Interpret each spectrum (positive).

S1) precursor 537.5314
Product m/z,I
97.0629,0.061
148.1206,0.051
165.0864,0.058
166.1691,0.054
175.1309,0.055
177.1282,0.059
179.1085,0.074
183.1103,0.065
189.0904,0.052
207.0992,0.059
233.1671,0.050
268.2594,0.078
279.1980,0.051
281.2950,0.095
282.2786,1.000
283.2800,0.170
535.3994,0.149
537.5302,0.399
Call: Ion C34H69N2O2+, likely [M+H]+ of C34H68N2O2; structure open. A better scan would help confirm this. Eluted at 495 s.
Candidates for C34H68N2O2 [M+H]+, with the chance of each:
N-[2-(hexadecanoylamino)ethyl]hexadecanamide, CCCCCCCCCCCCCCCC(=O)NCCNC(=O)CCCCCCCCCCCCCCC 0.31
2-hexyl-N-[2-(2-hexyldecanoylamino)ethyl]decanamide, CCCCCCCCC(CCCCCC)C(=O)NCCNC(=O)C(CCCCCC)CCCCCCCC 0.04
other 0.65
Assigned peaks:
m/z 177.1282 C12H17O+
m/z 281.2950 C18H37N2+
m/z 282.2786 C18H36NO+
m/z 537.5302 C34H69N2O2+ precursor

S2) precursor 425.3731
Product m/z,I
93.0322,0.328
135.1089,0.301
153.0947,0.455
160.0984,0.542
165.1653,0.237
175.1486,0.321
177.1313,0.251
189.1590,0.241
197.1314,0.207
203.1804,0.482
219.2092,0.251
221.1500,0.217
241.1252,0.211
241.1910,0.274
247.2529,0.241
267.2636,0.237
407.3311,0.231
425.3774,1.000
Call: Ion formula probably C30H49O+. A better scan would help confirm this. Some main peaks are unassigned, so the spectrum may be mixed. Eluted at 473 s.

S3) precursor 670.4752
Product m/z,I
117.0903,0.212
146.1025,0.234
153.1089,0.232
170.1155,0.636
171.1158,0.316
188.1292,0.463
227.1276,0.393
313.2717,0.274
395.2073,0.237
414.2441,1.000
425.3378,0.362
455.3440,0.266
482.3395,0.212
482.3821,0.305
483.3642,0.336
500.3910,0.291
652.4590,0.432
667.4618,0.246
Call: Unknown. Eluted at 480 s.

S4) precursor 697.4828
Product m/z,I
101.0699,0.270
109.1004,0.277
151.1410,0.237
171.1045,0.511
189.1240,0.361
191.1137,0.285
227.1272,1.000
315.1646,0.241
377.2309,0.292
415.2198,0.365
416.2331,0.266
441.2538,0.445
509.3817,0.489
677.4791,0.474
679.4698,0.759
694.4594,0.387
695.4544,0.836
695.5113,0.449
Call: Mass differences fit H2O to 679.4698, HF to 677.4791. Fragments with one fitting formula: 101.0699 C4H9N2O+. Eluted at 496 s.

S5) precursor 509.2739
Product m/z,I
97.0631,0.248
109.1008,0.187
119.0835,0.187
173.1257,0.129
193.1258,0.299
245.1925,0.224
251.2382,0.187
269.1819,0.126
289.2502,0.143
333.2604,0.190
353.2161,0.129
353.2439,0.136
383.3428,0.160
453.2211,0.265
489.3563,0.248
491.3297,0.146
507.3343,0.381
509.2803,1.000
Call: Ion formula probably C29H43NaO4P+. Another ion of the same compound would help confirm this. Eluted at 423 s.

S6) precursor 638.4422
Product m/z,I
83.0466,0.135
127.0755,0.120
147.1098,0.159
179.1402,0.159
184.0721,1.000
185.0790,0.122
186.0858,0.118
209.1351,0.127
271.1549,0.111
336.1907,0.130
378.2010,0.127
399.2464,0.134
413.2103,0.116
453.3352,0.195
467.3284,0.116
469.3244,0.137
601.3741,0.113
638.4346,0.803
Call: Tentatively the lipid PS O-26:0 (C32H64NO9P, [M+H]+). A better scan would help confirm this. Eluted at 384 s.
Assigned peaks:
m/z 127.0755 C7H11O2+
m/z 184.0721 C5H15NO4P+
m/z 185.0790 C9H13O4+
m/z 271.1549 C14H23O5+
m/z 336.1907 C15H31NO5P+
m/z 378.2010 C17H33NO6P+
m/z 453.3352 C23H50O6P+
m/z 638.4346 C32H65NO9P+ precursor

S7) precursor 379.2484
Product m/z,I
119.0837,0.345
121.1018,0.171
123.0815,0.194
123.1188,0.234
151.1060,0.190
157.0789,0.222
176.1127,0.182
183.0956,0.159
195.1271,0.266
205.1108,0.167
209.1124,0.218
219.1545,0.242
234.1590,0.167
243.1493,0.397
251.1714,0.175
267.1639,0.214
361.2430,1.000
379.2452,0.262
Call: Ion formula probably C22H35O5+. A better scan would help confirm this. Some main peaks are unassigned, so the spectrum may be mixed. Eluted at 548 s.

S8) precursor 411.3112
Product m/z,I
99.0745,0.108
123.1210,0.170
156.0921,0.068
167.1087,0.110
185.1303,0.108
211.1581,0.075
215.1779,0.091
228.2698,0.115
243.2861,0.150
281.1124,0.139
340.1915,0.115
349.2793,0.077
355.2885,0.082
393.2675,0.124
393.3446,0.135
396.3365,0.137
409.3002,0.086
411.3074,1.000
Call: Ion formula probably C22H44NaO5+. Another ion of the same compound would help confirm this. Eluted at 430 s.

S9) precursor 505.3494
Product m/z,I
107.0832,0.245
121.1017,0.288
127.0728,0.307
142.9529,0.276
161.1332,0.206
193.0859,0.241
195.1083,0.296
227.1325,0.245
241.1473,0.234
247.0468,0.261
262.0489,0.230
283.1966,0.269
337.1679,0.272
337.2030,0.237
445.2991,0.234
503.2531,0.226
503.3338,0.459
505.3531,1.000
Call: Ion formula probably C30H49O6+. A better scan would help confirm this. Some main peaks are unassigned, so the spectrum may be mixed. Eluted at 317 s.

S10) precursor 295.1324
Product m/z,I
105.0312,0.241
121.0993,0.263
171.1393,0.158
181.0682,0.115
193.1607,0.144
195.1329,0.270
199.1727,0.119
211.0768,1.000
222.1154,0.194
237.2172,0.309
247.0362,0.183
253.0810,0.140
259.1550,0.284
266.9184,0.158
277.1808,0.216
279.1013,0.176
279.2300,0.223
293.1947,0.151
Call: Ion formula probably C19H19O3+. A better scan would help confirm this. Some main peaks are unassigned, so the spectrum may be mixed. Eluted at 277 s.

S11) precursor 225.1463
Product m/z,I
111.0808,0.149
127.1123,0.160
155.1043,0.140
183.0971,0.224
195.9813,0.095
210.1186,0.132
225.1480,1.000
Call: Ion formula probably C13H21O3+. A better scan would help confirm this. Eluted at 269 s.

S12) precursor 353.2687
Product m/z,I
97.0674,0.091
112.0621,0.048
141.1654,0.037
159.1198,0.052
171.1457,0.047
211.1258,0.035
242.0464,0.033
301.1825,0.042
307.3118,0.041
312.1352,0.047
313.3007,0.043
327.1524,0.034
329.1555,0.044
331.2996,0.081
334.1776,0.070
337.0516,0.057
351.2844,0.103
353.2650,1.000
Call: Ion formula probably C19H38NaO4+. Another ion of the same compound would help confirm this. Eluted at 431 s.

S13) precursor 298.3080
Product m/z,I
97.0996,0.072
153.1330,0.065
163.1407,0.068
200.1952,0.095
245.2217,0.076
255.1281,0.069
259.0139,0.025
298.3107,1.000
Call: Ion formula probably C19H40NO+. A better scan would help confirm this. Eluted at 495 s.

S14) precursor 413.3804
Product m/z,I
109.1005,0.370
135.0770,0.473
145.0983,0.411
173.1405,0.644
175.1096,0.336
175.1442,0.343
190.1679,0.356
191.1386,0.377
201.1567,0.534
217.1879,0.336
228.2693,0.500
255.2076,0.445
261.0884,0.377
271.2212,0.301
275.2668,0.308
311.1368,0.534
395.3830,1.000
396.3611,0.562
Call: The ion is C29H49O+. A better scan would help confirm this. Some main peaks are unassigned, so the spectrum may be mixed. Eluted at 412 s.

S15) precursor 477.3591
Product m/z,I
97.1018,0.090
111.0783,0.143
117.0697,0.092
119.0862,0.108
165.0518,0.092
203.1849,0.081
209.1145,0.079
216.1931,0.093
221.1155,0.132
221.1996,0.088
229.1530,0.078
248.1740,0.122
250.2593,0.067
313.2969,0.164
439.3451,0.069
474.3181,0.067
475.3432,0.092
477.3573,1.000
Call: Fragments with one fitting formula: 119.0862 C9H11+, 117.0697 C9H9+, 97.1018 C7H13+. Eluted at 498 s.

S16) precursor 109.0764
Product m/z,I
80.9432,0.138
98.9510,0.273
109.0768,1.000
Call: Ion formula probably C6H9N2+. A better scan would help confirm this. Eluted at 593 s.

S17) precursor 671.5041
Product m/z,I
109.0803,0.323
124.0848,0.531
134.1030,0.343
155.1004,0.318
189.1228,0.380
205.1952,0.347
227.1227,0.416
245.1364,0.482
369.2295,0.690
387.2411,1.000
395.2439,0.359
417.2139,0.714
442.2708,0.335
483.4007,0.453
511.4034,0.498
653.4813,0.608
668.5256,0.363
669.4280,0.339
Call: Not annotated. Eluted at 524 s.

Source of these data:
Instrument: maXis
Run type: blank
Data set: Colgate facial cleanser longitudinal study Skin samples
